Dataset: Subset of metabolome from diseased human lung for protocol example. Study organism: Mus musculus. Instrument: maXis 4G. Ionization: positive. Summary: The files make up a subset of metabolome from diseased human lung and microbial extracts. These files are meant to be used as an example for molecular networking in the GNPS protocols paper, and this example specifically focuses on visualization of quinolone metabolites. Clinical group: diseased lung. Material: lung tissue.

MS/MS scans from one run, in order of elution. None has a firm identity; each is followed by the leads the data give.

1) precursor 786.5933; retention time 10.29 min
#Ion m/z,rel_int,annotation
124.9922,5,
146.9827,9,C4H4O4P+
184.0715,100,
185.0736,5,
444.2254,6,
456.1865,7,
478.3276,9,C24H49NO6P+
605.5296,6,
754.5442,5,
782.5581,12,
783.5683,5,
784.4958,7,
784.5709,12,
786.5977,45,C44H85NO8P+ (precursor)
Annotation?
The ion is C44H85NO8P+. Likely class: Glycerophospholipids. A better scan would help confirm this.

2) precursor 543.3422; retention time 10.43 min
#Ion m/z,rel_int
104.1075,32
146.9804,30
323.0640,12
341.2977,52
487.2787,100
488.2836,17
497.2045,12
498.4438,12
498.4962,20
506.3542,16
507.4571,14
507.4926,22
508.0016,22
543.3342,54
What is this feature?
Neutral losses: C4H8 to 487.2787. Fragments with one fitting formula: 104.1075 C5H14NO+. Possible markers: 104.1075 (choline).

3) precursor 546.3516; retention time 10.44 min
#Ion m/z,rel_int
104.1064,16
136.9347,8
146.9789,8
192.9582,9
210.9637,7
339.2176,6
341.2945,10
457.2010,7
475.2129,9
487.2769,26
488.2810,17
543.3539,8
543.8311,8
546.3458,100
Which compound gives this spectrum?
A weak lead: LPC 18:0 or its isomer PC O-18:0, C26H54NO7P, [M+Na]+.

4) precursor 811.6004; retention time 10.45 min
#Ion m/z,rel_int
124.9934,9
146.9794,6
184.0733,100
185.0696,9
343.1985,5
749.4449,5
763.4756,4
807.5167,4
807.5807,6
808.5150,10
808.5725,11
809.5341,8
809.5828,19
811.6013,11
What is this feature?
Probably PC 38:4, C46H84NO8P, as [M+H]+. What was isolated is the M+1 isotope of that ion.

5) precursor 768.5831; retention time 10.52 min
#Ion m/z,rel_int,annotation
146.9817,7,
184.0725,100,
185.0786,9,
341.3059,7,C21H41O3+
765.5495,7,
766.0504,10,
766.4971,6,
766.5604,5,
768.5753,27,
Best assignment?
Probably PC O-36:4, C44H82NO7P, as [M+H]+.

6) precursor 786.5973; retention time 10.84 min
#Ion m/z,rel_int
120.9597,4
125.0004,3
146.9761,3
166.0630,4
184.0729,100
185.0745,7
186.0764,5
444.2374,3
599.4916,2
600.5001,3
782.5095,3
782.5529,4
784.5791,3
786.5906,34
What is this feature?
The ion is C44H85NO8P+. Likely class: Glycerophospholipids. A better scan would help confirm this.

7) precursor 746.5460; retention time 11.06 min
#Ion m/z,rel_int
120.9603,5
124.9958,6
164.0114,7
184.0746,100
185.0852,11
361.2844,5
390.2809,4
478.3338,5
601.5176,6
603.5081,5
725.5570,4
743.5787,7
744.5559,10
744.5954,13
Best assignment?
A weak lead: PC O-36:6, C44H78NO7P, [M+H-H2O]+.

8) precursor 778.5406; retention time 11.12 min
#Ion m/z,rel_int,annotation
124.9996,7,C2H6O4P+
146.9812,16,
184.0725,100,
185.0789,7,C9H13O4+
419.2557,6,
476.2968,7,
526.2721,8,
577.5251,7,
723.4887,7,C41H72O8P+ (C3H5N lost)
757.5635,7,
775.0895,8,
775.4810,6,
776.5855,11,
778.5433,16,C44H77NO8P+ (precursor)
Which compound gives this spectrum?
Ion C44H77NO8P+, likely [M+H]+ of C44H76NO8P; structure open. Likely class: Glycerophospholipids.

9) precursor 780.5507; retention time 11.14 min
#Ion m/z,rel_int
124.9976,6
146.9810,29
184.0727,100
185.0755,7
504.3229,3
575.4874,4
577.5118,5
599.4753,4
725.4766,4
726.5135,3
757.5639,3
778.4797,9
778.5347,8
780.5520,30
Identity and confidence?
Ion C44H79NO8P+, likely [M+H]+ of C44H78NO8P; structure open. Likely class: Glycerophospholipids.

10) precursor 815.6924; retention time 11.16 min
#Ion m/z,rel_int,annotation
124.9975,15,C4HN2O3+
146.9820,8,C4H4O4P+
184.0726,100,
185.0722,8,
186.0784,8,
811.5070,6,
811.6002,9,
812.5913,21,
813.5753,7,
813.6154,10,
813.6523,15,
What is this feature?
Ion C47H96N2O6P+, likely [M+H]+ of C47H95N2O6P; structure open. Likely class: Sphingolipids.

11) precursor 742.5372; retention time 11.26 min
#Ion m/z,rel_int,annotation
124.9998,7,C2H6O4P+
146.9806,13,
184.0741,100,
185.0696,10,
239.2255,7,
542.4954,7,C36H64NO2+
551.5096,8,
601.5021,9,
602.5428,7,
603.5334,7,C39H71O4+
725.5515,12,
734.5682,7,
735.5864,6,
739.4862,7,
What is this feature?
Ion C41H77NO8P+, likely [M+H]+ of C41H76NO8P; structure open. Likely class: Glycerophospholipids.

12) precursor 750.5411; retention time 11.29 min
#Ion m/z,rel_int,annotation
133.0941,14,
146.9832,19,C4H4O4P+
184.0730,100,
361.2695,35,C23H37O3+
362.2797,17,
390.2794,15,
391.2845,13,C24H39O4+
609.5045,15,
610.5308,14,C37H73NO3P+
746.5900,17,
747.6002,14,
748.5176,13,
748.5870,16,
750.5358,27,C43H77NO7P+ (precursor)
What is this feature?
Best ion formula, uncertain: C43H77NO7P+. Likely class: Glycerophospholipids.

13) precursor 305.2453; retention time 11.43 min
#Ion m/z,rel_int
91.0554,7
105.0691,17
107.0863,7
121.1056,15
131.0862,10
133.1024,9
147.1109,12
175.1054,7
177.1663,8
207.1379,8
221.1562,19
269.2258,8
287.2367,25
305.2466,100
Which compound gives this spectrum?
The ion is C20H33O2+.

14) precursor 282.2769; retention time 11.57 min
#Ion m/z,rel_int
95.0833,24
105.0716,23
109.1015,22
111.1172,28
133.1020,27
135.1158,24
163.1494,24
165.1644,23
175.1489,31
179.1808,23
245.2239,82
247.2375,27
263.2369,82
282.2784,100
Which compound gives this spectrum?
Fragments with one fitting formula: 165.1644 C12H21+, 111.1172 C8H15+, 109.1015 C8H13+. Candidate ion formulas, none certain: C18H36NO+ (score 0.27, explains 42%).

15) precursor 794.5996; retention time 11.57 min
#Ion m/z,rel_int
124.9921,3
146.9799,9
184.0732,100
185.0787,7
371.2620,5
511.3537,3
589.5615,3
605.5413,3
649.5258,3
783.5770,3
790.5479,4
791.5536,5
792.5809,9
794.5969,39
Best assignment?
Probably PC O-38:5, C46H84NO7P, as [M+H]+.

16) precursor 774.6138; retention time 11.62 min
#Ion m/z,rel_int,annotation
121.1036,6,
146.9768,11,
163.9955,4,
184.0723,100,
185.0737,8,
186.0822,7,
203.1741,4,
288.2712,5,C20H34N+
573.4642,6,C33H66O5P+
771.5915,11,
772.5635,18,
772.5763,26,
772.6227,23,
774.6191,18,C42H85N3O7P+ (precursor)
What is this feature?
Best ion formula, uncertain: C42H85N3O7P+.

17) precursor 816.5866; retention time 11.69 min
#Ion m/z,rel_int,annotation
146.9761,14,
184.0724,100,
185.0782,16,
756.5524,6,
782.5394,6,C47H77NO6P+ (CH6O lost)
812.6008,14,
813.4985,5,
813.6077,16,
813.6751,9,
814.4980,6,
814.5814,9,
814.6377,7,
814.6813,23,
Which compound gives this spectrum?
Best ion formula, uncertain: C48H83NO7P+. Another ion of the same compound would help confirm this.

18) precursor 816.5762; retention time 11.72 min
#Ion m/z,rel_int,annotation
125.0014,9,
146.9818,11,
184.0731,100,
185.0728,9,
628.5280,5,C40H70NO4+
629.4999,6,
812.6033,9,
813.6147,24,
814.6237,12,
816.5835,7,
Annotation?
A weak lead: PC 36:3;O2, C44H82NO10P, [M+H]+.

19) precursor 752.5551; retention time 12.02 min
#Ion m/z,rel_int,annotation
146.9813,100,
184.0728,55,
361.2631,17,
387.2769,18,
387.2859,21,C25H39O3+
388.2921,18,C21H43NO3P+
441.2498,18,
551.4628,14,
551.5101,31,
573.4807,14,
609.5298,19,
611.5383,13,C41H71O3+
697.4572,19,
750.5427,22,
What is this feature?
Best ion formula, uncertain: C43H79NO7P+. Likely class: Glycerophospholipids.

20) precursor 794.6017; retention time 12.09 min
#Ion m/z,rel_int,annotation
123.1161,5,C9H15+
146.9826,13,C4H4O4P+
184.0735,100,
185.0636,8,
185.9878,5,
198.9727,5,
542.4692,6,C32H65NO3P+
757.5532,5,
790.5187,7,
791.5035,7,
791.5518,10,
792.5089,8,
792.5637,13,
794.6048,44,C46H85NO7P+ (precursor)
What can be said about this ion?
Ion C46H85NO7P+, likely [M+H]+ of C46H84NO7P; structure open. Likely class: Glycerophospholipids.

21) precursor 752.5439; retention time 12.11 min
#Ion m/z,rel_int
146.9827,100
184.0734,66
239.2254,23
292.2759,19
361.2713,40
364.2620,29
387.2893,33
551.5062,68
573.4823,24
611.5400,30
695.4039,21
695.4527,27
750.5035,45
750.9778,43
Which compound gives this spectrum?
Unassigned.

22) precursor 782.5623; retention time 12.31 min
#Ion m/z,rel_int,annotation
146.9815,100,C2H5NaO4P+
184.0729,83,
239.2333,7,
575.4892,14,
576.5054,10,C33H71NO4P+
577.5160,19,
578.5167,7,
597.4842,16,
598.4881,9,
599.4967,16,
600.4980,10,C36H67NNaO4+
756.5526,8,
780.5491,68,
782.5630,94,C42H82NNaO8P+ (precursor)
Annotation?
Probably PC 34:1, C42H82NO8P, as [M+Na]+.

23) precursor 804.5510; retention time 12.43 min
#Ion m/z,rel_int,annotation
146.9814,61,C2H5NaO4P+
184.0738,16,
599.5012,12,
603.5122,7,
621.4733,18,
622.4781,15,
625.5104,8,
745.4514,9,
756.5427,11,
782.5618,9,
802.0332,8,
802.5299,14,
802.5712,12,
804.5508,100,C44H80NNaO8P+ (precursor)
What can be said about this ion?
A weak lead: PC O-36:5;O, C44H80NO8P, [M+Na]+.

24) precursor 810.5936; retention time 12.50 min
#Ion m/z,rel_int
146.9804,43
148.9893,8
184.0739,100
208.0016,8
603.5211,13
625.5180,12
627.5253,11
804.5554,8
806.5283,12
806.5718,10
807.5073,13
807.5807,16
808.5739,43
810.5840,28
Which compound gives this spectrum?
Probably PC 38:4, C46H84NO8P, as [M+H]+.

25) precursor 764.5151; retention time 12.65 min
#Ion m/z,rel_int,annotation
124.9993,7,C2H6O4P+
146.9835,11,C4H4O4P+
164.0138,8,
184.0733,100,
185.0793,14,
341.2956,5,
621.4888,5,
627.5338,23,C41H71O4+
725.5304,6,
760.5828,31,
761.5788,28,
762.4553,7,
762.5348,15,
762.5948,20,
Which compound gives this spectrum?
Ion C43H75NO8P+, likely [M+H-H2O]+ of C43H76NO9P; structure open.

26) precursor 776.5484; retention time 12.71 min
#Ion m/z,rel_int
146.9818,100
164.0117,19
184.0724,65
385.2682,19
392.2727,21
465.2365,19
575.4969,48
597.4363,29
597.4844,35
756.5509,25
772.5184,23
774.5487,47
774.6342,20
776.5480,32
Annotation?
Not annotated.

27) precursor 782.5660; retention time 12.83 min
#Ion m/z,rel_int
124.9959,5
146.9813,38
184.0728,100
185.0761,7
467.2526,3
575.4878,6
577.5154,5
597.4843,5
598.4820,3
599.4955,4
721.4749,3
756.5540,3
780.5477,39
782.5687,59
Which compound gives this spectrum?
Best ion formula, uncertain: C44H81NO8P+. Likely class: Glycerophospholipids.

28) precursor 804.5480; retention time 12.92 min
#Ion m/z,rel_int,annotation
146.9808,34,C2H5NaO4P+
184.0730,8,
301.1378,5,
313.2550,9,C22H33O+
313.2737,7,C19H37O3+
413.2649,26,
414.2701,10,
599.5079,7,
621.4823,22,
622.4818,12,
745.4679,8,C41H71NaO8P+ (C3H9N lost)
801.5220,5,
802.0468,7,
804.5501,100,C44H80NNaO8P+ (precursor)
What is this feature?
Ion C44H80NNaO8P+, likely [M+Na]+ of C44H80NO8P; structure open. Likely class: Glycerophospholipids.

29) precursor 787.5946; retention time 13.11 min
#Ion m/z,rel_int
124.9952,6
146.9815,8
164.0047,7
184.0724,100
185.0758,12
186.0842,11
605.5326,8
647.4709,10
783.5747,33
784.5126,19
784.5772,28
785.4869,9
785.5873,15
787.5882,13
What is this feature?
Best ion formula, uncertain: C43H84N2O8P+.
